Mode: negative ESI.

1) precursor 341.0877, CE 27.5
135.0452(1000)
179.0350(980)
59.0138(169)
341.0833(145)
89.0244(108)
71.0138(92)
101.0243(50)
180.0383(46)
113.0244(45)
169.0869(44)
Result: Likely Caffeic acid 3-glucoside, O=C(O)C=Cc1ccc(O)c(OC2OC(CO)C(O)C(O)C2O)c1 or a close isomer (C15H18O9, [M-H]-). Class: Organooxygen compounds. Estimated probability 0.85.
Assigned peaks: 59.0138 C2H3O2-; 71.0138 C3H3O2-; 89.0244 C3H5O3-; 101.0243 C4H5O3-; 113.0244 C5H5O3-; 135.0452 C8H7O2-; 169.0869 C9H13O3-; 179.0350 C9H7O4-
Ranked candidates for C15H18O9 [M-H]-: Glucocaffeic acid, O=C(O)C=Cc1ccc(OC2OC(CO)C(O)C(O)C2O)c(O)c1 0.10; Caffeic acid hexoside, O=C(C=Cc1ccc(O)c(O)c1)OC1OC(CO)C(O)C(O)C1O 0.10; Caffeic acid 3-glucoside, O=C(O)C=Cc1ccc(O)c(OC2OC(CO)C(O)C(O)C2O)c1 0.06; other 0.74

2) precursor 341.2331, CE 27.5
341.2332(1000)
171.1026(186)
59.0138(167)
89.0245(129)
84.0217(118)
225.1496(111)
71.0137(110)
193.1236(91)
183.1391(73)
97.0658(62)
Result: A weak lead: FA 18:2;O3 methyl ester, C19H34O5, [M-H]-. Estimated probability 0.68.
Assigned peaks: 59.0138 C2H3O2-; 71.0137 C3H3O2-; 89.0245 C3H5O3-; 97.0658 C6H9O-; 171.1026 C9H15O3-; 183.1391 C11H19O2-; 193.1236 C12H17O2-; 225.1496 C13H21O3-; 341.2332 precursor

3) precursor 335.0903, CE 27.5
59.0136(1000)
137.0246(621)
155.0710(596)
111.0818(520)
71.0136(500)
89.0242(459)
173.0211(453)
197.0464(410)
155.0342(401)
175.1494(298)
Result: [M+Cl]- of C14H20O7; a weak lead is Salidroside, OCC1OC(OCCc2ccc(O)cc2)C(O)C(O)C1O or something close to it. Estimated probability 0.67.
Assigned peaks: 59.0136 C2H3O2-; 71.0136 C3H3O2-; 89.0242 C3H5O3-; 111.0818 C7H11O-; 137.0246 C7H5O3-; 155.0342 C7H7O4-; 155.0710 C8H11O3-; 197.0464 C9H9O5-
Ranked candidates for C14H20O7 [M+Cl]-: Salidroside, OCC1OC(OCCc2ccc(O)cc2)C(O)C(O)C1O 0.67; other 0.33

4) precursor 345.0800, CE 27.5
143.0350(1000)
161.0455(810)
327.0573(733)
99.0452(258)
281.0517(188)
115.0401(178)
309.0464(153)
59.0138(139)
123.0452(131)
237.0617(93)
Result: Small ions: 161.0455 C6H9O5-, 143.0350 C6H7O4-, 123.0452 C7H7O2-, 115.0401 C5H7O3-, 99.0452 C5H7O2-, 59.0138 C2H3O2-. Possible markers: 161.0455 (hexose fragment).

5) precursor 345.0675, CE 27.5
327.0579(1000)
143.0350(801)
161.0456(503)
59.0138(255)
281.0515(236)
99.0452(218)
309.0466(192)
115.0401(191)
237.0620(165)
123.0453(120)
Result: Neutral losses: H2O to 327.0579, 2 H2O to 309.0466, CH2O2 + H2O to 281.0515. Small ions: 143.0350 C6H7O4-, 123.0453 C7H7O2-, 115.0401 C5H7O3-, 99.0452 C5H7O2-, 59.0138 C2H3O2-.

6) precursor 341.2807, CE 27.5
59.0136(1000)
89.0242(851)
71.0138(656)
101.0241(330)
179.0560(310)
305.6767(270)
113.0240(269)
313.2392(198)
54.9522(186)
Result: Best ion formula, uncertain: C19H37N2O3-. Estimated probability 0.66.
Assigned peaks: 59.0136 C2H3O2-; 71.0138 C3H3O2-; 89.0242 C3H5O3-; 101.0241 C4H5O3-; 113.0240 C5H5O3-
Ranked candidates for C19H38N2O3 [M-H]-: Lauramidopropyl betaine, CCCCCCCCCCCC(=O)NCCC[N+](C)(C)CC(=O)[O-] 0.11; other 0.89

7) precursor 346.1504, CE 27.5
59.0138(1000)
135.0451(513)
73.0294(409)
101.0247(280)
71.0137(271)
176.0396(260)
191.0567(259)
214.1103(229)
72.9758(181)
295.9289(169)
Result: Best ion formula, uncertain: C15H24NO8-. Estimated probability 0.73.
Assigned peaks: 59.0138 C2H3O2-; 71.0137 C3H3O2-; 73.0294 C3H5O2-; 101.0247 C4H5O3-; 135.0451 C8H7O2-; 191.0567 C7H11O6-

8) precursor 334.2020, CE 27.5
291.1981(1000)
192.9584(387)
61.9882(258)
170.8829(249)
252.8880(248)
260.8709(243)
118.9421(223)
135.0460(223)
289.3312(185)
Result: Best ion formula, uncertain: C19H28NO4-. Some main peaks are unassigned, so the spectrum may be mixed.

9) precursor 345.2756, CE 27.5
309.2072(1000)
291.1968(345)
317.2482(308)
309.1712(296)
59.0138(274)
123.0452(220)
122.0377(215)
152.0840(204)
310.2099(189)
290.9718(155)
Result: Small ions: 123.0452 C7H7O2-, 59.0138 C2H3O2-.

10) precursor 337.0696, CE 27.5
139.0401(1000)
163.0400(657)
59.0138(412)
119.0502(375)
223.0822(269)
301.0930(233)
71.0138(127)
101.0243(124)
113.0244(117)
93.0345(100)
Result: Likely formula C13H18O8 ([M+Cl]-, ion C13H18ClO8-). Estimated probability 0.79.
Assigned peaks: 59.0138 C2H3O2-; 71.0138 C3H3O2-; 93.0345 C6H5O-; 101.0243 C4H5O3-; 113.0244 C5H5O3-; 119.0502 C8H7O-; 139.0401 C7H7O3-; 163.0400 C9H7O3-; 223.0822 C8H15O7-; 301.0930 C13H17O8- loss of HCl

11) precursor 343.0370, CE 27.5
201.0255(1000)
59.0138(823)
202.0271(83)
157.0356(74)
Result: Small ions: 59.0138 C2H3O2-. Tentative formulas, best first: C10H16ClN2O7S- (100% of fragment height).

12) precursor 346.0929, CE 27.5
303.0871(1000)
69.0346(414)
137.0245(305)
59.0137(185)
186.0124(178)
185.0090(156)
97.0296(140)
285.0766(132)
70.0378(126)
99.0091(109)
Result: Neutral losses: HNCO to 303.0871. Tentative formulas, best first: C17H16NO7- (72% of fragment height). Top candidate: [M-H]- of C17H17NO7. Assuming C17H16NO7-: assigned ions: 303.0871 C16H15O6-, 285.0766 C16H13O5-, 185.0090 C7H5O6-, 137.0245 C7H5O3-, 99.0091 C4H3O3-, 97.0296 C5H5O2-, 69.0346 C4H5O-, 59.0137 C2H3O2-.

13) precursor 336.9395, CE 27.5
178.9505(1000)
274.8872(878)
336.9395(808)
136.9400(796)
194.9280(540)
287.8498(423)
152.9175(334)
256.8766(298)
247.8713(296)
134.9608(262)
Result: Reads as inorganic or metal-containing ion. Estimated probability 0.80.

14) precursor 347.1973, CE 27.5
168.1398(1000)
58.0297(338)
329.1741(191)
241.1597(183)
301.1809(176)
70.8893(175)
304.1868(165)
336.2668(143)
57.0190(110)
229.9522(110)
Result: Best ion formula, uncertain: C19H27N2O4-. Estimated probability 0.69.
Assigned peaks: 58.0297 C2H4NO-; 168.1398 C10H18NO-; 241.1597 C17H21O-
Ranked candidates for C19H28N2O4 [M-H]-: COc1cc(CNC(=O)CCCCC=CC(C)C)ccc1OC(N)=O (in silico) 0.15; other 0.85

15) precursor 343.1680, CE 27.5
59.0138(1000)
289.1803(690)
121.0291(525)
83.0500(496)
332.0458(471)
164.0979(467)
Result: Best ion formula, uncertain: C18H28ClO4-. Estimated probability 0.73.
Assigned peaks: 59.0138 C2H3O2-; 83.0500 C5H7O-; 121.0291 C7H5O2-; 289.1803 C18H25O3- loss of H3ClO

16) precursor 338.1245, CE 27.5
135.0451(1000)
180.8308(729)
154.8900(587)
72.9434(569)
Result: Best ion formula, uncertain: C16H20NO7-. Some main peaks are unassigned, so the spectrum may be mixed.

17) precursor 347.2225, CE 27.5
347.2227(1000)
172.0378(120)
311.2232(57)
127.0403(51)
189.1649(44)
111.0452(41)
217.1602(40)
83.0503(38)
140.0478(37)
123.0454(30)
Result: The ion is C21H31O4-. Estimated probability 1.00.
Assigned peaks: 83.0503 C5H7O-; 111.0452 C6H7O2-; 123.0454 C7H7O2-; 127.0403 C6H7O3-; 140.0478 C7H8O3-•; 189.1649 C14H21-; 217.1602 C15H21O-; 347.2227 precursor

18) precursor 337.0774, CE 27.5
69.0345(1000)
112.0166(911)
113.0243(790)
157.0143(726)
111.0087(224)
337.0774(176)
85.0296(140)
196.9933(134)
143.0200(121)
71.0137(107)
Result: Likely ascorbyl glucoside, O=C1OC(C(O)CO)C(O)=C1OC1OC(CO)C(O)C(O)C1O or a close isomer (C12H18O11, [M-H]-). Estimated probability 0.78.
Assigned peaks: 69.0345 C4H5O-; 71.0137 C3H3O2-; 85.0296 C4H5O2-; 111.0087 C5H3O3-; 112.0166 C5H4O3-•; 113.0243 C5H5O3-; 143.0200 C2H7O7-; 157.0143 C6H5O5-; 196.9933 C4H5O9-; 337.0774 precursor
Ranked candidates for C12H18O11 [M-H]-: ascorbyl glucoside, O=C1OC(C(O)CO)C(O)=C1OC1OC(CO)C(O)C(O)C1O 0.78; other 0.22

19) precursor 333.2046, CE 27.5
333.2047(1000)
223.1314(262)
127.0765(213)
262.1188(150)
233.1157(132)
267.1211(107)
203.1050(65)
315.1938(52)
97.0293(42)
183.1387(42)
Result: Neutral losses: H2O to 315.1938. Small ions: 127.0765 C7H11O2-, 97.0293 C5H5O2-.

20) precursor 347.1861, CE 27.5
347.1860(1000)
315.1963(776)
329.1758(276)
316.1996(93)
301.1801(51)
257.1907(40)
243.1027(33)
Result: The ion is C20H27O5-.

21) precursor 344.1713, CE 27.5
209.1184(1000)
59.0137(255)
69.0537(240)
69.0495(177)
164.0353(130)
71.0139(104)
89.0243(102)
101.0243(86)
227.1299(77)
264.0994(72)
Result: Best ion formula, uncertain: C16H26NO7-. Estimated probability 0.81.
Assigned peaks: 59.0137 C2H3O2-; 71.0139 C3H3O2-; 89.0243 C3H5O3-; 101.0243 C4H5O3-; 164.0353 C8H6NO3-; 209.1184 C12H17O3-; 227.1299 C12H19O4-

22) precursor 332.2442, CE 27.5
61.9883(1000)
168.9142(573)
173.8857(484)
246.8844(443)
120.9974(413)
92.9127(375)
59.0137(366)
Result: The ion is C17H34NO5-. Some main peaks are unassigned, so the spectrum may be mixed.

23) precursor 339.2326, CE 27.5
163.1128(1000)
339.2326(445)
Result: [M-H]- of C23H32O2, probably 2,2`-Methylenebis(6-tert-butyl-p-cresol), Cc1cc(Cc2cc(C)cc(C(C)(C)C)c2O)c(O)c(C(C)(C)C)c1. Class: Benzene and substituted derivatives. Estimated probability 0.88.
Assigned peaks: 163.1128 C11H15O-; 339.2326 precursor
Ranked candidates for C23H32O2 [M-H]-: 2,2`-Methylenebis(6-tert-butyl-p-cresol), Cc1cc(Cc2cc(C)cc(C(C)(C)C)c2O)c(O)c(C(C)(C)C)c1 0.88; other 0.12

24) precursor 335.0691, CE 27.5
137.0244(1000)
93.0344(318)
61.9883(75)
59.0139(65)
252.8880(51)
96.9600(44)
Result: Best ion formula, uncertain: C17H16ClO5-. Estimated probability 0.87.
Assigned peaks: 59.0139 C2H3O2-; 93.0344 C6H5O-; 137.0244 C7H5O3-

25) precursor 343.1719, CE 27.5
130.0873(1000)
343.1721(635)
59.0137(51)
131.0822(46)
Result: Small ions: 130.0873 C6H12NO2-, 59.0137 C2H3O2-. Tentative formulas, best first: C12H27N2O9- (69% of fragment height).

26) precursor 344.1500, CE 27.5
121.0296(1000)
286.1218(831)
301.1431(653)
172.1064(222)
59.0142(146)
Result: Best ion formula, uncertain: C19H22NO5-. Estimated probability 0.89.
Assigned peaks: 59.0142 C2H3O2-; 121.0296 C7H5O2-; 286.1218 C17H18O4-•

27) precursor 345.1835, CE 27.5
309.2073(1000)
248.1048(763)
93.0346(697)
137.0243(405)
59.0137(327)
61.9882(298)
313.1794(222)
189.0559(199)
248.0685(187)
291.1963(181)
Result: Best ion formula, uncertain: C18H30ClO4-.

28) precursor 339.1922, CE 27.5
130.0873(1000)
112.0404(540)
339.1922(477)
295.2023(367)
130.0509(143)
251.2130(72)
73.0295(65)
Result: Likely formula C17H28N2O5 ([M-H]-, ion C17H27N2O5-). Estimated probability 0.87.
Assigned peaks: 73.0295 C3H5O2-; 112.0404 C5H6NO2-; 130.0509 C5H8NO3-; 130.0873 C6H12NO2-; 251.2130 C15H27N2O- loss of C2O4; 295.2023 C16H27N2O3- loss of CO2; 339.1922 precursor

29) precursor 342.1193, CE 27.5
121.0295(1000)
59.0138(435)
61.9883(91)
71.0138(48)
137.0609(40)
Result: Tentative formulas, best first: C15H20NO8- (79% of fragment height). Assuming C15H20NO8-: peaks explained: 137.0609 C8H9O2-, 121.0295 C7H5O2-, 71.0138 C3H3O2-, 59.0138 C2H3O2-.

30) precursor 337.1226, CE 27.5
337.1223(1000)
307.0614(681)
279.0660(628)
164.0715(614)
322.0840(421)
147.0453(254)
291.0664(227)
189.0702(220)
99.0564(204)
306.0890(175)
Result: Best ion formula, uncertain: C16H21N2O4S-.

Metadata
Organism listed for the study: Stemona japonica
Instrument: Q Exactive
Project: Reference metabolome of Stemona japonica, several tissues, redundant spectra removed
